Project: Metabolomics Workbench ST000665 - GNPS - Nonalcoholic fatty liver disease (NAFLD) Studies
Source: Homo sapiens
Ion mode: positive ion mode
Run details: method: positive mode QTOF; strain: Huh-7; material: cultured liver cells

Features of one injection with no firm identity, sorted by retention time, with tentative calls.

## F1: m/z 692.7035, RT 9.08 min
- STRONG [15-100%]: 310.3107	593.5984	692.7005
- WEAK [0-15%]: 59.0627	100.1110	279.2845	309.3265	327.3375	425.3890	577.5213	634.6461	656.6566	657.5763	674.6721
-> Candidate ion formulas, none certain: C44H90N3O2+ 0.09.

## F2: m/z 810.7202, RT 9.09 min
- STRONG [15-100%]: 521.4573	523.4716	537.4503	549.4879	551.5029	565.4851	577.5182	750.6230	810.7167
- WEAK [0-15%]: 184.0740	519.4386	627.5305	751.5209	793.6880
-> Ion C49H96NO7+, likely [M+NH4]+ of C49H92O7; structure open. Estimated probability 0.72.
Fragment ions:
  810.7167: C49H96NO7+ (precursor)
  577.5182: C37H69O4+
  565.4851: C35H65O5+
  551.5029: C35H67O4+
  549.4879: C35H65O4+
  537.4503: C33H61O5+
  523.4716: C33H63O4+
  521.4573: C33H61O4+
  184.0740: C9H12O4+•

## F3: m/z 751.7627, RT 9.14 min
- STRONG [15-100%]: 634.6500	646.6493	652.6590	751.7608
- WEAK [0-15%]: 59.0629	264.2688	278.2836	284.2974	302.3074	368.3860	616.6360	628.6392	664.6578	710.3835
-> Candidate ion formulas, none certain: C48H99N2O3+ 0.26.

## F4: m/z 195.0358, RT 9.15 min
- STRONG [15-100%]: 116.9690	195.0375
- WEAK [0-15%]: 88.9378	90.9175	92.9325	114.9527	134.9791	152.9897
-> Likely inorganic or metal-containing ion. Estimated probability 0.80.

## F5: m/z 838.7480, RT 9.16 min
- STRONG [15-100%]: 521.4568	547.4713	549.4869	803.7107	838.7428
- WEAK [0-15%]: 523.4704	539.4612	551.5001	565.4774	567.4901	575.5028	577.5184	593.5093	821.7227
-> Ion C51H100NO7+, likely [M+NH4]+ of C51H96O7; structure open. Class: Glycerolipids. Estimated probability 0.94.
Fragment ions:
  838.7428: C51H100NO7+ (precursor)
  821.7227: C51H97O7+ loss of NH3
  803.7107: C51H95O6+ loss of H2O + NH3
  577.5184: C37H69O4+
  549.4869: C35H65O4+
  523.4704: C33H63O4+
  521.4568: C33H61O4+

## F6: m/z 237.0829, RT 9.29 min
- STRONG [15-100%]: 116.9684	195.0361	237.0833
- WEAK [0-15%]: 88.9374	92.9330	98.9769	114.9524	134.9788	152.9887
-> Probably not a sample metabolite as such: calcium adduct ion, CaC8H21O3S+. Estimated probability 0.93.

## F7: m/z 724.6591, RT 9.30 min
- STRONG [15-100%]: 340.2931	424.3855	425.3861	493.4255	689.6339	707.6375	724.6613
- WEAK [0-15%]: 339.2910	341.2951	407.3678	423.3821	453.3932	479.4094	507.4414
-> Best ion formula, uncertain: C48H86NO3+. A better scan would help confirm this.

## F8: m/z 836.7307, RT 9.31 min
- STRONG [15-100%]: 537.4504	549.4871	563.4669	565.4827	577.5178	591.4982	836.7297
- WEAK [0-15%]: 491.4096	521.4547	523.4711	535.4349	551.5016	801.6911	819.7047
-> Ion C51H98NO7+, likely [M+NH4]+ of C51H94O7; structure open. Estimated probability 0.98.
Fragment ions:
  836.7297: C51H98NO7+ (precursor)
  819.7047: C51H95O7+ loss of NH3
  591.4982: C37H67O5+
  577.5178: C37H69O4+
  565.4827: C35H65O5+
  563.4669: C35H63O5+
  551.5016: C35H67O4+
  549.4871: C35H65O4+
  537.4504: C33H61O5+
  523.4711: C33H63O4+
  521.4547: C33H61O4+

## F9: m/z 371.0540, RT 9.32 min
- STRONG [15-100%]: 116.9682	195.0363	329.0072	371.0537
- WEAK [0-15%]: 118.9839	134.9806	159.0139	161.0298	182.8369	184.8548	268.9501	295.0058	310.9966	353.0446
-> Likely metal adduct ion. Estimated probability 0.78.

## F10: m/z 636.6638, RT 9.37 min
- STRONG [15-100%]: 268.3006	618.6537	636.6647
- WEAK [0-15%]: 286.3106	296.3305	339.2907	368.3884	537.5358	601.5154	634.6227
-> [M+H]+ of C42H85NO2; a weak lead is N-[(2S,3R)-3-hydroxyoctadecan-2-yl]tetracosanamide, CCCCCCCCCCCCCCCCCCCCCCCC(=O)NC(C)C(O)CCCCCCCCCCCCCCC or something close to it. Estimated probability 0.53.
Possible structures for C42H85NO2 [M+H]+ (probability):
  N-[(2S,3R)-3-hydroxyoctadecan-2-yl]tetracosanamide, CCCCCCCCCCCCCCCCCCCCCCCC(=O)NC(C)C(O)CCCCCCCCCCCCCCC, p=0.53
  N-(1-hydroxyoctadecan-2-yl)tetracosanamide, CCCCCCCCCCCCCCCCCCCCCCCC(=O)NC(CO)CCCCCCCCCCCCCCCC, p=0.05
  something else, p=0.42
Fragment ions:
  636.6647: C42H86NO2+ (precursor)
  618.6537: C42H84NO+ loss of H2O
  368.3884: C24H50NO+
  286.3106: C18H40NO+
  268.3006: C18H38N+

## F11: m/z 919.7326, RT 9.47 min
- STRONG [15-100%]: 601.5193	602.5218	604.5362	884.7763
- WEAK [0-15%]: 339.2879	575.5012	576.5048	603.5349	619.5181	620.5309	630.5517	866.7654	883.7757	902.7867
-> Best ion formula, uncertain: C57H100NaO7+. Another ion of the same compound would help confirm this.

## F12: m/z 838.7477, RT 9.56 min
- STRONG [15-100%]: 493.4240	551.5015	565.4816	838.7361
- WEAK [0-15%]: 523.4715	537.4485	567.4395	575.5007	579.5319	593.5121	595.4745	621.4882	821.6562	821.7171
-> Best ion formula, uncertain: C51H100NO7+.
Fragment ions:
  593.5121: C37H69O5+
  565.4816: C35H65O5+
  551.5015: C35H67O4+
  523.4715: C33H63O4+
  493.4240: C31H57O4+

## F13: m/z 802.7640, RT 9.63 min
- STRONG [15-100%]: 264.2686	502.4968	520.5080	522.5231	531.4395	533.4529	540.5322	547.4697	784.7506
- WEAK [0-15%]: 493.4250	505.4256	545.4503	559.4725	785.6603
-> Best ion formula, uncertain: C52H100NO4+. A better scan would help confirm this.

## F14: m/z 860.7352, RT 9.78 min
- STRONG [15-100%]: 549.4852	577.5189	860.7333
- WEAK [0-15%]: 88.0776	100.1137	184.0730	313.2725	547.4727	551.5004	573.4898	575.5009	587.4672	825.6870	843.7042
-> Ion C53H98NO7+, likely [M+NH4]+ of C53H94O7; structure open.

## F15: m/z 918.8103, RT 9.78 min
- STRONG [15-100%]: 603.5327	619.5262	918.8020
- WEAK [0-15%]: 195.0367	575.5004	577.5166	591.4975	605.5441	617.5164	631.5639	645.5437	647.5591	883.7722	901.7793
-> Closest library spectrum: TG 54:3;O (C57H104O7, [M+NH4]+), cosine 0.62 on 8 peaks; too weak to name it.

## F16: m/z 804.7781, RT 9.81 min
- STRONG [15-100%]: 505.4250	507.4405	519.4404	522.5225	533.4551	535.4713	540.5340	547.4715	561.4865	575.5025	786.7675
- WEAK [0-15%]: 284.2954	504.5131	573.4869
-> Best ion formula, uncertain: C52H102NO4+. Estimated probability 0.53.
Possible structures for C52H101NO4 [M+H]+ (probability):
  CCCCCCCCC=CCCCCCCCC(=O)OCC(NC(=O)CCCCCCCCCCCCCCC)C(O)CCCCCCCCCCCCCCC (in silico), p=0.14
  something else, p=0.86
Fragment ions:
  786.7675: C52H100NO3+ loss of H2O
  540.5340: C34H70NO3+
  535.4713: C34H63O4+
  522.5225: C34H68NO2+
  507.4405: C32H59O4+
  504.5131: C34H66NO+
  284.2954: C18H38NO+

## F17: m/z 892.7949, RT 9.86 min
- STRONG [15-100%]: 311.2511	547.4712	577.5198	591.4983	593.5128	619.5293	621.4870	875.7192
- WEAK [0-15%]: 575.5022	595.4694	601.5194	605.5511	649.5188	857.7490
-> Best ion formula, uncertain: C55H106NO7+.
Fragment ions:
  619.5293: C39H71O5+
  605.5511: C39H73O4+
  593.5128: C37H69O5+
  591.4983: C37H67O5+
  577.5198: C37H69O4+
  575.5022: C37H67O4+
  547.4712: C35H63O4+

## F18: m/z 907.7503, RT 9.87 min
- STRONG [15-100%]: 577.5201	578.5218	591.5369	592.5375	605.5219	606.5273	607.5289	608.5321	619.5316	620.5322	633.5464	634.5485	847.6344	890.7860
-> Best ion formula, uncertain: C57H99N2O6+. Another ion of the same compound would help confirm this. Estimated probability 0.56.
Fragment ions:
  634.5485: C42H70N2O2+•
  633.5464: C40H73O5+
  620.5322: C41H68N2O2+•
  619.5316: C39H71O5+
  608.5321: C40H68N2O2+•
  607.5289: C38H71O5+
  606.5273: C41H68NO2+
  605.5219: C41H67NO2+•
  592.5375: C40H68N2O+•
  591.5369: C38H71O4+
  578.5218: C39H66N2O+•

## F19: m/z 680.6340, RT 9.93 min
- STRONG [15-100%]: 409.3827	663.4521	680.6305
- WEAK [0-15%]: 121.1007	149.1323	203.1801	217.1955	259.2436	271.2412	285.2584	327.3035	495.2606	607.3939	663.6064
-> Precursor loses NH3 to 663.6064. Fragments with one fitting formula: 149.1323 C11H17+.

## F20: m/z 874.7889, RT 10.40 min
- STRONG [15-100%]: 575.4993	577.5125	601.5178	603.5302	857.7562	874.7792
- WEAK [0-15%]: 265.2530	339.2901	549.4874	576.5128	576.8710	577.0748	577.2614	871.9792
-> Best ion formula, uncertain: C55H104NO6+. Another ion of the same compound would help confirm this.

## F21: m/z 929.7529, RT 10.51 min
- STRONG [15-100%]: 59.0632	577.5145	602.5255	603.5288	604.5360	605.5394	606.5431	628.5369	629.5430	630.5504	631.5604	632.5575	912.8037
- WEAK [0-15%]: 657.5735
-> Ion formula C59H102NaO6+; adduct and structure open. Another ion of the same compound would help confirm this.

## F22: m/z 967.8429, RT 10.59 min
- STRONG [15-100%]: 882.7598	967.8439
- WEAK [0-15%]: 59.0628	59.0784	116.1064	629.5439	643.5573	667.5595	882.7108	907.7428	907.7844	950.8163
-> Best ion formula, uncertain: C61H111N2O6+. Another ion of the same compound would help confirm this. Estimated probability 0.89.
Fragment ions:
  967.8439: C61H111N2O6+ (precursor)
  950.8163: C61H108NO6+ loss of NH3
  882.7598: C56H100NO6+ loss of C5H11N
  667.5595: C39H75N2O6+
  629.5439: C36H73N2O6+
  116.1064: C6H14NO+

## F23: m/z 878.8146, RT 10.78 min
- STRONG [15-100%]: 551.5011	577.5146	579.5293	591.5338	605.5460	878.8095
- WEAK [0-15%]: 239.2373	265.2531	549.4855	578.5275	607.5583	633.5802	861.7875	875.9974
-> Best ion formula, uncertain: C55H108NO6+. A better scan would help confirm this.

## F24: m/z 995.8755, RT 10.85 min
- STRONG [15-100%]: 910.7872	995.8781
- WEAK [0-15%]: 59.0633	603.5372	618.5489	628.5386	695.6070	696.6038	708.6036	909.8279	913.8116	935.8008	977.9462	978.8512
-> Best ion formula, uncertain: C63H115N2O6+. Another ion of the same compound would help confirm this. Estimated probability 0.59.
Fragment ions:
  995.8781: C63H115N2O6+ (precursor)
  978.8512: C63H112NO6+ loss of NH3
  913.8116: C61H105N2O3+ loss of C2H10O3
  910.7872: C58H104NO6+ loss of C5H11N
  603.5372: C39H71O4+

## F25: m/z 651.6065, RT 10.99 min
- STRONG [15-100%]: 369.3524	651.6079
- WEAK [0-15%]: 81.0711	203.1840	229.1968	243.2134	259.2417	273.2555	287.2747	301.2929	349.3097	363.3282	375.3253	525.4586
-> A weak lead: CE 18:1, C45H78O2, [M+H]+. Estimated probability 0.59.
Fragment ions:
  651.6079: C45H79O2+ (precursor)
  375.3253: C25H43O2+
  369.3524: C27H45+
  363.3282: C24H43O2+
  349.3097: C23H41O2+
  287.2747: C21H35+
  259.2417: C19H31+
  229.1968: C17H25+
  81.0711: C6H9+

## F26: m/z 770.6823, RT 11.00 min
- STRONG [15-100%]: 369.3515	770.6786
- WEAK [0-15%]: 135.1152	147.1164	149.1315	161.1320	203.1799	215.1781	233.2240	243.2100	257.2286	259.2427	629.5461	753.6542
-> A weak lead: CE 26:6, C53H84O2, [M+NH4]+. Estimated probability 0.63.
Fragment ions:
  770.6786: C53H88NO2+ (precursor)
  369.3515: C27H45+

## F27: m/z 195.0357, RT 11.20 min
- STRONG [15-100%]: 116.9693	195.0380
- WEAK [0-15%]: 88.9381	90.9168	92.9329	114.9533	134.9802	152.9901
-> Likely inorganic or metal-containing ion. Estimated probability 0.80.

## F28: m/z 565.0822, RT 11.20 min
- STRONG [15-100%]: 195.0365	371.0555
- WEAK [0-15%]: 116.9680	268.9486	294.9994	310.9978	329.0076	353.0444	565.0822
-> Candidate ion formulas, none certain: C27H22N2O8PS+ 0.10.

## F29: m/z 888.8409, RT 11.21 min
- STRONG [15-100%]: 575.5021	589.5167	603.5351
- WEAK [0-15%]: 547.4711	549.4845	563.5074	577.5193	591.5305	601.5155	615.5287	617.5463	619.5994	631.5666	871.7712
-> Ion formula C57H110NO5+; adduct and structure open. Class: Glycerolipids. Estimated probability 0.92.
Fragment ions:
  631.5666: C41H75O4+
  603.5351: C39H71O4+
  577.5193: C37H69O4+
  575.5021: C37H67O4+
  563.5074: C36H67O4+
  547.4711: C35H63O4+
